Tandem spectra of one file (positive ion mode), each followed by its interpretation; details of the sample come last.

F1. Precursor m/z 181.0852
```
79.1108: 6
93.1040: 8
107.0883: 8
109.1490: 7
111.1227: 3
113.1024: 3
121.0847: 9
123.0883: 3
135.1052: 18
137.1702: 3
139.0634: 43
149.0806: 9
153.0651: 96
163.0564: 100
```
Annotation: Ion formula probably C10H13O3+. This scan alone may not settle the call. Some main peaks are unassigned, so the spectrum may be mixed. Retention 11.4 min.

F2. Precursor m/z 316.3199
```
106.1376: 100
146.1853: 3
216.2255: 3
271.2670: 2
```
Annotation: Ion formula probably C19H42NO2+. This scan alone may not settle the call. Some main peaks are unassigned, so the spectrum may be mixed. Retention 11.4 min.

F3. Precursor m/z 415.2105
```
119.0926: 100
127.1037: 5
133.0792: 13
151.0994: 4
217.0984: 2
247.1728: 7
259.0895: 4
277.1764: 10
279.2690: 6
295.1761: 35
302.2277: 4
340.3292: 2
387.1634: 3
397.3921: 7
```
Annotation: Ion formula probably C22H32NaO6+. This scan alone may not settle the call. Retention 11.4 min.

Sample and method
Organism: Homo sapiens
Instrument: LTQ Orbitrap Velos (Thermo Scientific)
Preparation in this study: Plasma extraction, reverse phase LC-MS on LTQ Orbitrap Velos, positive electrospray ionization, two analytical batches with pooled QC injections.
Run details: material: maternal plasma
Project: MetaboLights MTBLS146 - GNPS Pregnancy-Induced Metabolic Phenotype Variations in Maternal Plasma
